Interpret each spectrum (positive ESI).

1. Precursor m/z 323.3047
DOMINANT, above 33% of base peak	95.0855 [C7H11+], 109.1011 [C8H13+], 123.1166 [C9H15+], 135.1166 [C10H15+ (C10H24N2O lost)], 163.1481 [C12H19+ (C8H20N2O lost)], 243.2103, 261.2207
INTERMEDIATE, 8-33%	93.0699 [C7H9+], 107.0855 [C8H11+], 119.0855 [C9H11+], 121.1011 [C9H13+], 131.0853 [C10H11+ (C10H28N2O lost)], 133.1013 [C10H13+ (C10H26N2O lost)], 137.1323 [C10H17+ (C10H22N2O lost)], 145.1010 [C11H13+ (C9H26N2O lost)], 147.1160 [C11H15+ (C9H24N2O lost)], 149.1323 [C11H17+ (C9H22N2O lost)], 151.1478 [C11H19+ (C9H20N2O lost)], 159.1172 [C12H15+ (C8H24N2O lost)], 161.1323 [C12H17+ (C8H22N2O lost)], 163.1112 [C11H15O+ (C9H24N2 lost)], 173.1319 [C13H17+ (C7H22N2O lost)], 177.1277 [C12H17O+ (C8H22N2 lost)], 177.1634 [C13H21+ (C7H18N2O lost)], 187.1475, 233.2263 [C17H29+ (C3H10N2O lost)], 278.2481 [C18H32NO+ (C2H7N lost)], 323.3049 [precursor]
Interpretation: Tentative composition C20H39N2O+. This ion alone may not settle the call. Estimated probability 0.62. RT = 10.4 min

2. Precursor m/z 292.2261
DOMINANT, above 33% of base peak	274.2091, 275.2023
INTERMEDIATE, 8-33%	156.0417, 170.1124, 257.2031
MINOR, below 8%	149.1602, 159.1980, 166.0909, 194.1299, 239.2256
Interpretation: Tentative composition C18H30NO2+. RT = 9.5 min

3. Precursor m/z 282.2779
DOMINANT, above 33% of base peak	247.2415 [C18H31+ (H2O + NH3 lost)], 282.2787 [precursor]
INTERMEDIATE, 8-33%	95.0854 [C7H11+ (C11H25NO lost)], 97.1010 [C7H13+ (C11H23NO lost)], 109.1010 [C8H13+ (C10H23NO lost)], 111.1167 [C8H15+ (C10H21NO lost)], 114.0912 [C6H12NO+ (C12H24 lost)], 121.1010 [C9H13+ (C9H23NO lost)], 128.1067 [C7H14NO+ (C11H22 lost)], 135.1165 [C10H15+ (C8H21NO lost)], 149.1322 [C11H17+ (C7H19NO lost)], 265.2157, 265.2520 [C18H33O+ (NH3 lost)]
MINOR, below 8%	97.0647 [C6H9O+ (C12H27N lost)], 100.0755 [C5H10NO+ (C13H26 lost)], 107.0854 [C8H11+ (C10H25NO lost)], 111.0802 [C7H11O+ (C11H25N lost)], 123.1165 [C9H15+ (C9H21NO lost)], 125.0957 [C8H13O+ (C10H23N lost)], 137.1323 [C10H17+ (C8H19NO lost)], 139.1114 [C9H15O+ (C9H21N lost)], 142.1223 [C8H16NO+ (C10H20 lost)], 156.1381 [C9H18NO+ (C9H18 lost)], 163.1477, 170.1537 [C10H20NO+ (C8H16 lost)], 177.1633, 184.1691 [C11H22NO+ (C7H14 lost)], 191.1791
Interpretation: Tentatively the lipid FA 18:1 amide (C18H35NO, [M+H]+). Estimated probability 0.53. RT = 10.3 min

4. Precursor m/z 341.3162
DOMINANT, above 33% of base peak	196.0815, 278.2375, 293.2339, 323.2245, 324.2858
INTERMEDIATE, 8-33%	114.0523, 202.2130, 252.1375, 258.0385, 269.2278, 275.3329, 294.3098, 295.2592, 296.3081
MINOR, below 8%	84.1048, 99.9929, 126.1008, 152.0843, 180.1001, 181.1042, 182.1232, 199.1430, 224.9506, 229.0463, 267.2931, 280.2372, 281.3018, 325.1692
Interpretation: Tentative composition C20H41N2O2+. A better scan would help confirm this. RT = 9.8 min

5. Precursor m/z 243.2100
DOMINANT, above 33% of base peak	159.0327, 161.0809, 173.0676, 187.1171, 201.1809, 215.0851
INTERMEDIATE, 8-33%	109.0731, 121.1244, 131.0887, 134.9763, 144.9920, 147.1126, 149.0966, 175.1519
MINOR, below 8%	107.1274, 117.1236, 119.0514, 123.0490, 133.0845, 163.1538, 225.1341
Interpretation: Tentative composition C18H27+. Possibly formed in the source. Some main peaks are unassigned, so the spectrum may be mixed. RT = 10.4 min

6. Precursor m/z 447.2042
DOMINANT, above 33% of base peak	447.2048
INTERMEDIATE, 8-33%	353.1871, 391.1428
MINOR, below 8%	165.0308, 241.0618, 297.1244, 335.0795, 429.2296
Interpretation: Precursor loses C4H8 to 391.1428. Tentative formulas, best first: C21H37O6P2+ (score 0.37, explains 95%). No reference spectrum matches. RT = 10.2 min

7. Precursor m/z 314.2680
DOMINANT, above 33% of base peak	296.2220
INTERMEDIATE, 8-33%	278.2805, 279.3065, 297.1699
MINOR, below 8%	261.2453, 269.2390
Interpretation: Tentative composition C18H36NO3+. Some main peaks are unassigned, so the spectrum may be mixed. RT = 9.5 min

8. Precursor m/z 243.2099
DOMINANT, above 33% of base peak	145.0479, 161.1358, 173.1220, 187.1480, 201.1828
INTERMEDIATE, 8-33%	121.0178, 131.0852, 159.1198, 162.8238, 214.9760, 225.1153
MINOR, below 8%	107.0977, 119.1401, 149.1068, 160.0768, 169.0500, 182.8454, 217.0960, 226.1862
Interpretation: Tentative composition C18H27+. Some main peaks are unassigned, so the spectrum may be mixed. RT = 9.4 min

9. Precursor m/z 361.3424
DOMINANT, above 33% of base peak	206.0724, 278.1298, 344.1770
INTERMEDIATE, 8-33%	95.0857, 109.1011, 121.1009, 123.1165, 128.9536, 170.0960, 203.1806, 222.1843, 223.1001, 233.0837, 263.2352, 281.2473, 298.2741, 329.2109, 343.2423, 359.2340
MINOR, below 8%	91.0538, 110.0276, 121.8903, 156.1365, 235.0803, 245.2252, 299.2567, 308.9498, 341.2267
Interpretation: Fragments with one fitting formula: 123.1165 C9H15+, 121.1009 C9H13+, 109.1011 C8H13+, 95.0857 C7H11+, 91.0538 C7H7+. No confident formula. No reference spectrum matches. RT = 9.9 min

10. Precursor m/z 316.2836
DOMINANT, above 33% of base peak	95.0854 [C7H11+], 97.1012 [C7H13+], 109.1008 [C8H13+], 121.1014 [C9H13+ (C9H25NO3 lost)], 128.9532, 155.1427 [C10H19O+ (C8H19NO2 lost)], 175.0147, 205.1692, 245.2263 [C18H29+ (H9NO3 lost)], 257.8882, 263.2374 [C18H31O+ (2 H2O + NH3 lost)], 298.2144, 299.2576 [C18H35O3+ (NH3 lost)]
INTERMEDIATE, 8-33%	90.1281, 121.8951, 133.1015 [C10H13+ (C8H25NO3 lost)], 137.1329 [C10H17+ (C8H21NO3 lost)], 168.0713, 281.2508
Interpretation: Ion C18H38NO3+, likely [M+NH4]+ of C18H34O3; structure open. Estimated probability 0.82. RT = 9.7 min.
Possible structures for C18H34O3 [M+NH4]+ (probability): FA 18:1+1O, CCCCCCCCC1OC1CCCCCCCC(=O)O (0.33) | 12-Oxooctadecanoic acid, CCCCCCC(=O)CCCCCCCCCCC(=O)O (0.07) | not listed (0.60)

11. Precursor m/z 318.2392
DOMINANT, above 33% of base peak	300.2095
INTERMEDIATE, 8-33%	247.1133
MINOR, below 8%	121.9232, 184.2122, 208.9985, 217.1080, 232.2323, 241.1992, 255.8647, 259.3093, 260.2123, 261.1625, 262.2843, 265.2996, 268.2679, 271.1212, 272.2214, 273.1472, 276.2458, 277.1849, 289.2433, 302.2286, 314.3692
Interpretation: Ion formula C18H33NNaO2+; adduct and structure open. This ion alone may not settle the call. RT = 9.3 min

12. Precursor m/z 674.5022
DOMINANT, above 33% of base peak	117.0907 [C6H13O2+], 175.1323 [C9H19O3+]
INTERMEDIATE, 8-33%	115.0751 [C6H11O2+]
MINOR, below 8%	97.0654, 99.0804, 128.9537, 133.0849, 148.1720, 196.9855, 233.1737 [C12H25O4+], 323.9400, 332.1346, 371.6753, 453.4119
Interpretation: Tentatively PPG (11), CC(O)COC(C)COC(C)COC(C)COC(C)COC(C)COC(C)COC(C)COC(C)COC(C)COC(C)CO (C33H68O12, [M+NH4]+). Class: Organooxygen compounds. Estimated probability 0.70. RT = 9.3 min.
Possible structures for C33H68O12 [M+NH4]+ (probability): PPG (11), CC(O)COC(C)COC(C)COC(C)COC(C)COC(C)COC(C)COC(C)COC(C)COC(C)COC(C)CO (0.70) | not listed (0.30)

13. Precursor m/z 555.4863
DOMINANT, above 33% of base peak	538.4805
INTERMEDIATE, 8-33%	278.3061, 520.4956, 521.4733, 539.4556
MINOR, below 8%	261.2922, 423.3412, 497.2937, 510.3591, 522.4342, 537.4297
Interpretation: Tentative composition C36H63N2O2+. A better scan would help confirm this. RT = 10.2 min

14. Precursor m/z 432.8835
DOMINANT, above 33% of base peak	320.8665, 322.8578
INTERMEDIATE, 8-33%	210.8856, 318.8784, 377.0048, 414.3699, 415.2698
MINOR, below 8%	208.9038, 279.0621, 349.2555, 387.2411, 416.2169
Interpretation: Reads as inorganic or metal-containing ion. A better scan would help confirm this. Estimated probability 0.78. RT = 10.6 min

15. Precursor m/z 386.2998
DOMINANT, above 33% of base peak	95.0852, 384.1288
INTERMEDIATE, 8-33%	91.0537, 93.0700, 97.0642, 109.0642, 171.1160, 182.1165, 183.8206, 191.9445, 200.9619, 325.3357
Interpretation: Fragments with one fitting formula: 171.1160 C13H15+, 95.0852 C7H11+, 93.0700 C7H9+, 91.0537 C7H7+. Possible markers: 91.0537 (benzyl or tropylium). No confident formula. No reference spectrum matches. RT = 10.7 min

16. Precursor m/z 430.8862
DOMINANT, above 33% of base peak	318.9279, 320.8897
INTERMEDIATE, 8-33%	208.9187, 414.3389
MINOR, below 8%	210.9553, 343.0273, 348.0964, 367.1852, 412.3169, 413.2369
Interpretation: Reads as inorganic or metal-containing ion. A better scan would help confirm this. Estimated probability 0.78. RT = 10.3 min

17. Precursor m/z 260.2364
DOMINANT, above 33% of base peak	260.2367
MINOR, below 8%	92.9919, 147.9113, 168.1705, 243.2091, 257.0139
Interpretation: Tentative composition C18H30N+. A better scan would help confirm this. RT = 10.8 min

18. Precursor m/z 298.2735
DOMINANT, above 33% of base peak	95.0853 [C7H11+], 97.1011 [C7H13+], 109.1009 [C8H13+ (C10H23NO2 lost)], 123.1165 [C9H15+ (C9H21NO2 lost)], 245.2278, 263.2382, 280.2349, 281.2367
INTERMEDIATE, 8-33%	110.1044, 111.1167 [C8H15+ (C10H21NO2 lost)], 121.1007 [C9H13+ (C9H23NO2 lost)], 133.1010 [C10H13+ (C8H23NO2 lost)], 135.1170 [C10H15+ (C8H21NO2 lost)], 137.1320 [C10H17+ (C8H19NO2 lost)], 147.1164 [C11H15+ (C7H21NO2 lost)], 149.1322 [C11H17+ (C7H19NO2 lost)], 150.1360, 151.1477 [C11H19+ (C7H17NO2 lost)], 155.1059 [C9H15O2+ (C9H21N lost)], 155.1435 [C10H19O+ (C8H17NO lost)], 161.1316 [C12H17+ (C6H19NO2 lost)], 163.1478 [C12H19+ (C6H17NO2 lost)], 165.1273, 179.1775, 234.2291, 253.2516 [C17H33O+ (CH3NO lost)], 262.2235, 298.2745 [precursor]
Interpretation: Tentative composition C18H36NO2+. A better scan would help confirm this. Estimated probability 0.88. RT = 10.6 min

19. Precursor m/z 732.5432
DOMINANT, above 33% of base peak	117.0907 [C6H13O2+]
INTERMEDIATE, 8-33%	115.0752 [C6H11O2+], 175.1322 [C9H19O3+], 184.0729
MINOR, below 8%	97.0648 [C6H9O+], 99.0804 [C6H11O+], 101.0965, 121.0432, 128.9544, 233.1744 [C12H25O4+], 287.7498, 552.4069, 579.5025
Interpretation: [M+NH4]+ of C36H74O13, probably PPG (12), CC(O)COC(C)COC(C)COC(C)COC(C)COC(C)COC(C)COC(C)COC(C)COC(C)COC(C)COC(C)CO. Estimated probability 0.87. RT = 10.3 min.
Possible structures for C36H74O13 [M+NH4]+ (probability): PPG (12), CC(O)COC(C)COC(C)COC(C)COC(C)COC(C)COC(C)COC(C)COC(C)COC(C)COC(C)COC(C)CO (0.87) | not listed (0.13)

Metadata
Sample origin: Mus musculus
MS platform: LTQ Orbitrap Velos
Sample metadata: material: brain cortex; treatment: wild-type West Nile virus; time: 4 days; method: LC-MS/MS lipidomics, positive mode, C18 150 mm; extract: MPLEx chloroform/methanol, lipid phase; strain: C57BL/6J
Study: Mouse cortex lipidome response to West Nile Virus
Tags: omics, lipidomics, WNV
MassIVE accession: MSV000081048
